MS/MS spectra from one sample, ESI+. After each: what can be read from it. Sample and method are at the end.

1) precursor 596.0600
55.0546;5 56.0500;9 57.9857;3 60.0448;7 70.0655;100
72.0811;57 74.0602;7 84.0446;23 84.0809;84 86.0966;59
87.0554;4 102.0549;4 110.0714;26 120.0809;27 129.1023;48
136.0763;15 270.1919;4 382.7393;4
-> Small ions: 136.0763 C8H10NO+, 129.1023 C6H13N2O+, 120.0809 C8H10N+, 110.0714 C5H8N3+, 86.0966 C5H12N+, 84.0809 C5H10N+, 84.0446 C4H6NO+, 74.0602 C3H8NO+, 72.0811 C4H10N+, 70.0655 C4H8N+, 60.0448 C2H6NO+, 56.0500 C3H6N+. RT = 3.5 min

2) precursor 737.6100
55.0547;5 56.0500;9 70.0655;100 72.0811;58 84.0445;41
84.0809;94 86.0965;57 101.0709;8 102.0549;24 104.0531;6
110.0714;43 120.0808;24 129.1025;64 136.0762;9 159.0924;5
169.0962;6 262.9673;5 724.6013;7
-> Small ions: 159.0924 C10H11N2+, 136.0762 C8H10NO+, 129.1025 C6H13N2O+, 120.0808 C8H10N+, 110.0714 C5H8N3+, 102.0549 C4H8NO2+, 101.0709 C4H9N2O+, 86.0965 C5H12N+, 84.0809 C5H10N+, 84.0445 C4H6NO+, 72.0811 C4H10N+, 70.0655 C4H8N+, 56.0500 C3H6N+, 55.0547 C4H7+. RT = 3.5 min

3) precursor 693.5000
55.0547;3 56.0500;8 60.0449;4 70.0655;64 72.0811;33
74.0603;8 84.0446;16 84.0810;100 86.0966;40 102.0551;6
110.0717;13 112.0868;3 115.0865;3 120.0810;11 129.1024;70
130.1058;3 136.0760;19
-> Small ions: 136.0760 C8H10NO+, 129.1024 C6H13N2O+, 120.0810 C8H10N+, 102.0551 C4H8NO2+, 86.0966 C5H12N+, 84.0810 C5H10N+, 84.0446 C4H6NO+, 74.0603 C3H8NO+, 72.0811 C4H10N+, 70.0655 C4H8N+, 56.0500 C3H6N+. RT = 3.6 min

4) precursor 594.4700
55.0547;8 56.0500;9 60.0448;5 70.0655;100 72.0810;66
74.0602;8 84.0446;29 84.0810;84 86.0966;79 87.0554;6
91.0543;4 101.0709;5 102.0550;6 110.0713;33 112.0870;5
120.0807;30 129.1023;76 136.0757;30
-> Small ions: 136.0757 C8H10NO+, 129.1023 C6H13N2O+, 120.0807 C8H10N+, 112.0870 C5H10N3+, 110.0713 C5H8N3+, 102.0550 C4H8NO2+, 101.0709 C4H9N2O+, 87.0554 C3H7N2O+, 86.0966 C5H12N+, 84.0810 C5H10N+, 84.0446 C4H6NO+, 74.0602 C3H8NO+, 72.0810 C4H10N+, 70.0655 C4H8N+, 60.0448 C2H6NO+, 56.0500 C3H6N+, 55.0547 C4H7+. RT = 3.7 min

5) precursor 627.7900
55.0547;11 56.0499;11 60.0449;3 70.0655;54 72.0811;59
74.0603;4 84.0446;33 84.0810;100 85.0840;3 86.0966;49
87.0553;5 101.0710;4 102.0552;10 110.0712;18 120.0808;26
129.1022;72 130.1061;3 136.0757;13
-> Small ions: 136.0757 C8H10NO+, 129.1022 C6H13N2O+, 120.0808 C8H10N+, 110.0712 C5H8N3+, 102.0552 C4H8NO2+, 87.0553 C3H7N2O+, 86.0966 C5H12N+, 84.0810 C5H10N+, 84.0446 C4H6NO+, 72.0811 C4H10N+, 70.0655 C4H8N+, 56.0499 C3H6N+, 55.0547 C4H7+. RT = 3.7 min

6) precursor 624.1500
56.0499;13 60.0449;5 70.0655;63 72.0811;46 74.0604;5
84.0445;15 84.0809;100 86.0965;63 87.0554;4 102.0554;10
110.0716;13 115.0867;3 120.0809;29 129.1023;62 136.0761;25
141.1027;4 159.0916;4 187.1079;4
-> Small ions: 136.0761 C8H10NO+, 129.1023 C6H13N2O+, 120.0809 C8H10N+, 102.0554 C4H8NO2+, 86.0965 C5H12N+, 84.0809 C5H10N+, 84.0445 C4H6NO+, 72.0811 C4H10N+, 70.0655 C4H8N+, 60.0449 C2H6NO+, 56.0499 C3H6N+. Ranked ion formulas (unconfirmed): C26H30N3O13S+ (100% of fragment height). RT = 3.7 min

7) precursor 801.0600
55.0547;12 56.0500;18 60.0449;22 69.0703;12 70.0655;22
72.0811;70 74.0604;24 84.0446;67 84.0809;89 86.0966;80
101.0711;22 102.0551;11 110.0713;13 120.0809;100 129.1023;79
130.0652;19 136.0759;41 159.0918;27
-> Small ions: 159.0918 C10H11N2+, 136.0759 C8H10NO+, 130.0652 C9H8N+, 129.1023 C6H13N2O+, 120.0809 C8H10N+, 110.0713 C5H8N3+, 102.0551 C4H8NO2+, 101.0711 C4H9N2O+, 86.0966 C5H12N+, 84.0809 C5H10N+, 84.0446 C4H6NO+, 74.0604 C3H8NO+, 72.0811 C4H10N+, 70.0655 C4H8N+, 69.0703 C5H9+, 60.0449 C2H6NO+, 56.0500 C3H6N+, 55.0547 C4H7+. RT = 3.9 min

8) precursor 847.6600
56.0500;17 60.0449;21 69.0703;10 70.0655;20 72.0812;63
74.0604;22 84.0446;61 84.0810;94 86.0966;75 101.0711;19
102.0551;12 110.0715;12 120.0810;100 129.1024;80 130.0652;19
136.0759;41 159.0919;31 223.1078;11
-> Small ions: 159.0919 C10H11N2+, 136.0759 C8H10NO+, 130.0652 C9H8N+, 129.1024 C6H13N2O+, 120.0810 C8H10N+, 110.0715 C5H8N3+, 102.0551 C4H8NO2+, 101.0711 C4H9N2O+, 86.0966 C5H12N+, 84.0810 C5H10N+, 84.0446 C4H6NO+, 74.0604 C3H8NO+, 72.0812 C4H10N+, 70.0655 C4H8N+, 69.0703 C5H9+, 60.0449 C2H6NO+, 56.0500 C3H6N+. RT = 4.0 min

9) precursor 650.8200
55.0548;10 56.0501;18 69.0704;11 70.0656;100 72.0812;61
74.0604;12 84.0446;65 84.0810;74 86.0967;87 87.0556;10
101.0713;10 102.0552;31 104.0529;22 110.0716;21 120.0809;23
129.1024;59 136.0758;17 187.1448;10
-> Small ions: 136.0758 C8H10NO+, 129.1024 C6H13N2O+, 120.0809 C8H10N+, 110.0716 C5H8N3+, 102.0552 C4H8NO2+, 101.0713 C4H9N2O+, 87.0556 C3H7N2O+, 86.0967 C5H12N+, 84.0810 C5H10N+, 84.0446 C4H6NO+, 74.0604 C3H8NO+, 72.0812 C4H10N+, 70.0656 C4H8N+, 69.0704 C5H9+, 56.0501 C3H6N+, 55.0548 C4H7+. RT = 4.1 min

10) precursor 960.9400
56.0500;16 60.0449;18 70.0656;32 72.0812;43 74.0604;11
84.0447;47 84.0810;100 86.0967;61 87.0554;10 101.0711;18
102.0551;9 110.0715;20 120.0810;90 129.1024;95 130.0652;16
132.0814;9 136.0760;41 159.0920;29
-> Small ions: 159.0920 C10H11N2+, 136.0760 C8H10NO+, 132.0814 C9H10N+, 130.0652 C9H8N+, 129.1024 C6H13N2O+, 120.0810 C8H10N+, 110.0715 C5H8N3+, 102.0551 C4H8NO2+, 101.0711 C4H9N2O+, 87.0554 C3H7N2O+, 86.0967 C5H12N+, 84.0810 C5H10N+, 84.0447 C4H6NO+, 74.0604 C3H8NO+, 72.0812 C4H10N+, 70.0656 C4H8N+, 60.0449 C2H6NO+, 56.0500 C3H6N+. RT = 4.1 min

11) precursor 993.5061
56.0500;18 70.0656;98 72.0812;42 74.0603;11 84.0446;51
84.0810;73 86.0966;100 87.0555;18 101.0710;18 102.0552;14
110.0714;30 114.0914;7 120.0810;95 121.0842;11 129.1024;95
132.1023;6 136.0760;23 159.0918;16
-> Small ions: 159.0918 C10H11N2+, 136.0760 C8H10NO+, 132.1023 C6H14NO2+, 129.1024 C6H13N2O+, 120.0810 C8H10N+, 114.0914 C6H12NO+, 110.0714 C5H8N3+, 102.0552 C4H8NO2+, 101.0710 C4H9N2O+, 87.0555 C3H7N2O+, 86.0966 C5H12N+, 84.0810 C5H10N+, 84.0446 C4H6NO+, 74.0603 C3H8NO+, 72.0812 C4H10N+, 70.0656 C4H8N+, 56.0500 C3H6N+. RT = 4.2 min

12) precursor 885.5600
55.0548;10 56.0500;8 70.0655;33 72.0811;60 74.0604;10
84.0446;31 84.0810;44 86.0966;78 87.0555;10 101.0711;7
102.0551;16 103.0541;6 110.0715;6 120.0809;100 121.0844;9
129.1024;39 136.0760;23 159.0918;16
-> Small ions: 159.0918 C10H11N2+, 136.0760 C8H10NO+, 129.1024 C6H13N2O+, 120.0809 C8H10N+, 110.0715 C5H8N3+, 103.0541 C8H7+, 102.0551 C4H8NO2+, 101.0711 C4H9N2O+, 87.0555 C3H7N2O+, 86.0966 C5H12N+, 84.0810 C5H10N+, 84.0446 C4H6NO+, 74.0604 C3H8NO+, 72.0811 C4H10N+, 70.0655 C4H8N+, 56.0500 C3H6N+, 55.0548 C4H7+. RT = 4.3 min

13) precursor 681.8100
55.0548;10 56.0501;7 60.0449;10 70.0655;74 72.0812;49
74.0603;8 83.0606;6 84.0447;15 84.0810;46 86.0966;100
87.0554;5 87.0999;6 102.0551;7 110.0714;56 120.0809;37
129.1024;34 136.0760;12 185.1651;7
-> Small ions: 136.0760 C8H10NO+, 129.1024 C6H13N2O+, 120.0809 C8H10N+, 110.0714 C5H8N3+, 102.0551 C4H8NO2+, 86.0966 C5H12N+, 84.0810 C5H10N+, 84.0447 C4H6NO+, 83.0606 C4H7N2+, 74.0603 C3H8NO+, 72.0812 C4H10N+, 70.0655 C4H8N+, 60.0449 C2H6NO+, 56.0501 C3H6N+, 55.0548 C4H7+. RT = 4.4 min

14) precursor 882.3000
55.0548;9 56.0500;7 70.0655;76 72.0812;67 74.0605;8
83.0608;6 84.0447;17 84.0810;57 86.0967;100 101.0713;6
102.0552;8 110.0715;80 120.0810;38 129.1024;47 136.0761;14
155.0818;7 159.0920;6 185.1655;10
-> Small ions: 159.0920 C10H11N2+, 155.0818 C7H11N2O2+, 136.0761 C8H10NO+, 129.1024 C6H13N2O+, 120.0810 C8H10N+, 110.0715 C5H8N3+, 102.0552 C4H8NO2+, 101.0713 C4H9N2O+, 86.0967 C5H12N+, 84.0810 C5H10N+, 84.0447 C4H6NO+, 83.0608 C4H7N2+, 74.0605 C3H8NO+, 72.0812 C4H10N+, 70.0655 C4H8N+, 56.0500 C3H6N+, 55.0548 C4H7+. RT = 4.5 min

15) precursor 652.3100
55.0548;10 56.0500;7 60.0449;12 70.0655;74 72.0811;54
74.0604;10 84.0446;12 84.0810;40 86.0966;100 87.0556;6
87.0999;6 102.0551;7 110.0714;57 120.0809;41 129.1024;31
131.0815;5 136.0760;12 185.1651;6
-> Small ions: 136.0760 C8H10NO+, 131.0815 C5H11N2O2+, 129.1024 C6H13N2O+, 120.0809 C8H10N+, 110.0714 C5H8N3+, 102.0551 C4H8NO2+, 87.0556 C3H7N2O+, 86.0966 C5H12N+, 84.0810 C5H10N+, 84.0446 C4H6NO+, 74.0604 C3H8NO+, 72.0811 C4H10N+, 70.0655 C4H8N+, 60.0449 C2H6NO+, 56.0500 C3H6N+, 55.0548 C4H7+. RT = 4.5 min

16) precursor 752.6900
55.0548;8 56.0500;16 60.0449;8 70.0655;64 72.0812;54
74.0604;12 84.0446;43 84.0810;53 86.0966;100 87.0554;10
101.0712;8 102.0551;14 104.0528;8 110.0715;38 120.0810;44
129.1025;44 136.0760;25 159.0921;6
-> Small ions: 159.0921 C10H11N2+, 136.0760 C8H10NO+, 129.1025 C6H13N2O+, 120.0810 C8H10N+, 110.0715 C5H8N3+, 102.0551 C4H8NO2+, 101.0712 C4H9N2O+, 87.0554 C3H7N2O+, 86.0966 C5H12N+, 84.0810 C5H10N+, 84.0446 C4H6NO+, 74.0604 C3H8NO+, 72.0812 C4H10N+, 70.0655 C4H8N+, 60.0449 C2H6NO+, 56.0500 C3H6N+, 55.0548 C4H7+. RT = 4.6 min

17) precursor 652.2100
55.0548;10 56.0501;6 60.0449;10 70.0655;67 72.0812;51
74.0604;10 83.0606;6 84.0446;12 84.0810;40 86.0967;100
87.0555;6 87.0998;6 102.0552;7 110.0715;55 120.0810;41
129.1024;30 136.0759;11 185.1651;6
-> Small ions: 136.0759 C8H10NO+, 129.1024 C6H13N2O+, 120.0810 C8H10N+, 110.0715 C5H8N3+, 102.0552 C4H8NO2+, 87.0555 C3H7N2O+, 86.0967 C5H12N+, 84.0810 C5H10N+, 84.0446 C4H6NO+, 83.0606 C4H7N2+, 74.0604 C3H8NO+, 72.0812 C4H10N+, 70.0655 C4H8N+, 60.0449 C2H6NO+, 56.0501 C3H6N+, 55.0548 C4H7+. RT = 4.6 min

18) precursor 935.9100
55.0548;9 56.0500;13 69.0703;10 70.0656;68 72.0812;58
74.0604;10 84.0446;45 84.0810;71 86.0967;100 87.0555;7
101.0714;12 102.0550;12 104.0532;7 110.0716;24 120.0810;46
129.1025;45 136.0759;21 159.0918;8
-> Small ions: 159.0918 C10H11N2+, 136.0759 C8H10NO+, 129.1025 C6H13N2O+, 120.0810 C8H10N+, 102.0550 C4H8NO2+, 101.0714 C4H9N2O+, 87.0555 C3H7N2O+, 86.0967 C5H12N+, 84.0810 C5H10N+, 84.0446 C4H6NO+, 74.0604 C3H8NO+, 72.0812 C4H10N+, 70.0656 C4H8N+, 69.0703 C5H9+, 56.0500 C3H6N+, 55.0548 C4H7+. RT = 4.7 min

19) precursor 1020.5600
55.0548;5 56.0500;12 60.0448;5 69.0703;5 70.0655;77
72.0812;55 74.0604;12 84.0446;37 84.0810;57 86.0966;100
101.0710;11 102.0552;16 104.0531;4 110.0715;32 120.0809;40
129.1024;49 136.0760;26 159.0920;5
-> Small ions: 159.0920 C10H11N2+, 136.0760 C8H10NO+, 129.1024 C6H13N2O+, 120.0809 C8H10N+, 110.0715 C5H8N3+, 102.0552 C4H8NO2+, 101.0710 C4H9N2O+, 86.0966 C5H12N+, 84.0810 C5H10N+, 84.0446 C4H6NO+, 74.0604 C3H8NO+, 72.0812 C4H10N+, 70.0655 C4H8N+, 69.0703 C5H9+, 56.0500 C3H6N+. RT = 4.8 min

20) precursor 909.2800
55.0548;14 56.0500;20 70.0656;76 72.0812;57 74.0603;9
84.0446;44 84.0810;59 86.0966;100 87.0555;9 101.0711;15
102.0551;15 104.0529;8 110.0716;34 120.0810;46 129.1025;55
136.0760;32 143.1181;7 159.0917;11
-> Small ions: 159.0917 C10H11N2+, 143.1181 C7H15N2O+, 136.0760 C8H10NO+, 129.1025 C6H13N2O+, 120.0810 C8H10N+, 110.0716 C5H8N3+, 102.0551 C4H8NO2+, 101.0711 C4H9N2O+, 87.0555 C3H7N2O+, 86.0966 C5H12N+, 84.0810 C5H10N+, 84.0446 C4H6NO+, 74.0603 C3H8NO+, 72.0812 C4H10N+, 70.0656 C4H8N+, 56.0500 C3H6N+, 55.0548 C4H7+. RT = 4.8 min

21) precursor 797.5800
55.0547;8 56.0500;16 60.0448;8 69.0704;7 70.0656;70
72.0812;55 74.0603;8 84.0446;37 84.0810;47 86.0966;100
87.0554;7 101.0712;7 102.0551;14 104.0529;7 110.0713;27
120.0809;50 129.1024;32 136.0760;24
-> Small ions: 136.0760 C8H10NO+, 129.1024 C6H13N2O+, 120.0809 C8H10N+, 110.0713 C5H8N3+, 102.0551 C4H8NO2+, 101.0712 C4H9N2O+, 87.0554 C3H7N2O+, 86.0966 C5H12N+, 84.0810 C5H10N+, 84.0446 C4H6NO+, 74.0603 C3H8NO+, 72.0812 C4H10N+, 70.0656 C4H8N+, 69.0704 C5H9+, 60.0448 C2H6NO+, 56.0500 C3H6N+, 55.0547 C4H7+. RT = 5.1 min

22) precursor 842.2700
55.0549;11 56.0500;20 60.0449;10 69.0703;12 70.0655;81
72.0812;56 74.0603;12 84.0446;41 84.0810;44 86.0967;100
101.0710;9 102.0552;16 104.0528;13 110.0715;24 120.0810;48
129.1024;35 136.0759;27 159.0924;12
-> Small ions: 159.0924 C10H11N2+, 136.0759 C8H10NO+, 129.1024 C6H13N2O+, 120.0810 C8H10N+, 110.0715 C5H8N3+, 102.0552 C4H8NO2+, 101.0710 C4H9N2O+, 86.0967 C5H12N+, 84.0810 C5H10N+, 84.0446 C4H6NO+, 74.0603 C3H8NO+, 72.0812 C4H10N+, 70.0655 C4H8N+, 69.0703 C5H9+, 60.0449 C2H6NO+, 56.0500 C3H6N+, 55.0549 C4H7+. RT = 5.1 min

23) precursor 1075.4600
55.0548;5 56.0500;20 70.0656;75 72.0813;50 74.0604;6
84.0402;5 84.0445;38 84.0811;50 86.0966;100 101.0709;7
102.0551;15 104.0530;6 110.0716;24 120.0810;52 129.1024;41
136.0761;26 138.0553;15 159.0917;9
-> Small ions: 159.0917 C10H11N2+, 138.0553 C7H8NO2+, 136.0761 C8H10NO+, 129.1024 C6H13N2O+, 120.0810 C8H10N+, 110.0716 C5H8N3+, 102.0551 C4H8NO2+, 101.0709 C4H9N2O+, 86.0966 C5H12N+, 84.0811 C5H10N+, 84.0445 C4H6NO+, 74.0604 C3H8NO+, 72.0813 C4H10N+, 70.0656 C4H8N+, 56.0500 C3H6N+, 55.0548 C4H7+. RT = 5.3 min

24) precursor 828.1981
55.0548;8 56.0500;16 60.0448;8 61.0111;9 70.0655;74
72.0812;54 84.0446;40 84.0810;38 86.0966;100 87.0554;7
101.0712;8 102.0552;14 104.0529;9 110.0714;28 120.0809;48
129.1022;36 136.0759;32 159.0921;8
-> Small ions: 159.0921 C10H11N2+, 136.0759 C8H10NO+, 129.1022 C6H13N2O+, 120.0809 C8H10N+, 110.0714 C5H8N3+, 102.0552 C4H8NO2+, 101.0712 C4H9N2O+, 87.0554 C3H7N2O+, 86.0966 C5H12N+, 84.0810 C5H10N+, 84.0446 C4H6NO+, 72.0812 C4H10N+, 70.0655 C4H8N+, 60.0448 C2H6NO+, 56.0500 C3H6N+, 55.0548 C4H7+. RT = 5.4 min

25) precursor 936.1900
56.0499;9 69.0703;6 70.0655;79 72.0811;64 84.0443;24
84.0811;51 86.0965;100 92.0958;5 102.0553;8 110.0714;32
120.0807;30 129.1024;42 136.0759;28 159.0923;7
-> Small ions: 159.0923 C10H11N2+, 136.0759 C8H10NO+, 129.1024 C6H13N2O+, 120.0807 C8H10N+, 110.0714 C5H8N3+, 102.0553 C4H8NO2+, 86.0965 C5H12N+, 84.0811 C5H10N+, 84.0443 C4H6NO+, 72.0811 C4H10N+, 70.0655 C4H8N+, 69.0703 C5H9+, 56.0499 C3H6N+. RT = 6.0 min

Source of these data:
Organism or sample type: Mus musculus
Instrument: Q Exactive
Method: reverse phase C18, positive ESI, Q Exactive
Material: ileum
Extract: methanol-water (1:1)
Study: ABX 3D Mouse Plates 1-16
Repository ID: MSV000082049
